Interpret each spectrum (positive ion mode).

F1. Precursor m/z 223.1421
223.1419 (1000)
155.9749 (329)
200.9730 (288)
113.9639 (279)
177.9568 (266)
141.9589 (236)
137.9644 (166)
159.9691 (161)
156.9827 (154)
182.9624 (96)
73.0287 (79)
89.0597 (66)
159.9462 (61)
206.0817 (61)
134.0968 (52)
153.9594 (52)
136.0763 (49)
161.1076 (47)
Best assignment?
Ion formula C10H20N2NaO2+; adduct and structure open. This ion alone may not settle the call. Some main peaks are unassigned, so the spectrum may be mixed. Observed at 1.4 min.

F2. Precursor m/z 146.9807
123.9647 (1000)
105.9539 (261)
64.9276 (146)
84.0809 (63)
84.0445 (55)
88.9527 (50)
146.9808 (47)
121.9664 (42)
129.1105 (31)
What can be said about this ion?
Likely inorganic or metal-containing ion. This scan alone may not settle the call. (p = 0.78). Observed at 1.4 min.

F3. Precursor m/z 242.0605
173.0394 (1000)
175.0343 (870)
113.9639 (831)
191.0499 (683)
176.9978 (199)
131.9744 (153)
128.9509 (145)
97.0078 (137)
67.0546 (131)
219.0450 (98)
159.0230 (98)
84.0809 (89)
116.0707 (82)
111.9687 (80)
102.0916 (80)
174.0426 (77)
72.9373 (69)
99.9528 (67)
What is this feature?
Fragments with one fitting formula: 116.0707 C5H10NO2+, 84.0809 C5H10N+, 67.0546 C5H7+. No confident formula. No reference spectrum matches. Observed at 1.5 min.

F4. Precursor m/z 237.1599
237.1598 (1000) precursor
151.1231 (105) C9H15N2+ loss of C4H6O2
89.0598 (41)
213.9228 (31)
90.9767 (30)
133.0862 (27)
87.0442 (19) C4H7O2+ loss of C9H14N2
172.9776 (17)
183.9125 (12)
176.2059 (11)
218.1783 (11)
70.0869 (10)
109.0115 (10)
192.1389 (10) C12H18NO+ loss of CH3NO
203.0795 (10)
88.0121 (10)
177.8555 (10)
75.0760 (10)
Best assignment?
Ion formula C13H21N2O2+; adduct and structure open. This scan alone may not settle the call. (p = 0.94). Observed at 1.5 min.

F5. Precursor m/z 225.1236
161.1075 (1000) C10H13N2+ loss of CH2O2 + H2O
134.0967 (834) C9H12N+ loss of C2H5NO3
113.9639 (357)
197.1290 (185) C10H17N2O2+ loss of CO
225.1235 (133) precursor
84.0809 (111) C5H10N+ loss of C6H7NO3
162.1107 (93)
90.9767 (90)
135.1001 (76)
179.1181 (70) C10H15N2O+ loss of CH2O2
131.9746 (65)
130.0865 (64) C6H12NO2+ loss of C5H5NO
184.9693 (53)
162.0074 (34)
90.9476 (30)
What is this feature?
C11H17N2O3+; most likely C11H16N2O3 as [M+H]+. No structure assigned. (p = 0.79). Observed at 1.5 min.
Possible structures for C11H16N2O3 [M+H]+ (probability): 2-amino-6-(2-formylpyrrol-1-yl)hexanoic acid, NC(CCCCn1cccc1C=O)C(=O)O: 0.30; O=CNC(CCCCn1cccc1)C(=O)O (in silico): 0.04; other: 0.66

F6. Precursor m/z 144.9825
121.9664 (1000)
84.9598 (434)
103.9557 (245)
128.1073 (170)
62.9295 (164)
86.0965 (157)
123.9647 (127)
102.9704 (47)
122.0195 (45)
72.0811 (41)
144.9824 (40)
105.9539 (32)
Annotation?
Likely inorganic or metal-containing ion. (p = 0.80). Observed at 1.5 min.

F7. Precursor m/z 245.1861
129.1025 (1000) C6H13N2O+ loss of C6H12O2
84.0809 (943) C5H10N+ loss of C7H15NO3
245.1861 (654) precursor
130.0866 (519) C6H12NO2+ loss of C6H13NO
147.1131 (363) C6H15N2O2+ loss of C6H10O
81.0701 (320) C6H9+ loss of C6H16N2O3
201.1603 (128) C10H21N2O2+ loss of C2H4O
182.1544 (106) C11H20NO+ loss of CH5NO2
131.1182 (87) C6H15N2O+ loss of C6H10O2
227.1755 (71) C12H23N2O2+ loss of H2O
209.1652 (62) C12H21N2O+ loss of 2 H2O
99.0806 (57) C6H11O+ loss of C6H14N2O2
86.0966 (50) C5H12N+ loss of C7H13NO3
228.1594 (43) C12H22NO3+ loss of NH3
131.0898 (39)
85.0843 (38)
101.1075 (37)
114.0916 (35)
Annotation?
Tentatively 6-amino-2-(hexanoylamino)hexanoic acid, CCCCCC(=O)NC(CCCCN)C(=O)O (C12H24N2O3, [M+H]+). (p = 0.54). Observed at 1.5 min.
Possible structures for C12H24N2O3 [M+H]+ (probability): 6-amino-2-(hexanoylamino)hexanoic acid, CCCCCC(=O)NC(CCCCN)C(=O)O: 0.54; 2-amino-6-(hexanoylamino)hexanoic acid, CCCCCC(=O)NCCCCC(N)C(=O)O: 0.05; other: 0.41

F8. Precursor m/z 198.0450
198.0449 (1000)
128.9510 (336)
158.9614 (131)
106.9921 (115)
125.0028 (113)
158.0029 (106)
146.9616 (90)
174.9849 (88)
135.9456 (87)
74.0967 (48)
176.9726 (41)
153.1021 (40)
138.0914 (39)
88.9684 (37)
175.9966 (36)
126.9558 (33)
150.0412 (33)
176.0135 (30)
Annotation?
Likely iron adduct ion: FeC7H14N2O+. (p = 0.85). Observed at 1.6 min.

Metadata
Source: Homo sapiens
Instrument: Q Exactive
Study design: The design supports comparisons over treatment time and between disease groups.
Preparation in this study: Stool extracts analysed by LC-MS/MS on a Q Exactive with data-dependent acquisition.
Clinical group: Crohn's disease
Material: feces
Time: week 6
Dataset: Untargeted Metabolomics Samples UCSD
Keywords: untargeted metabolomics, LCMS
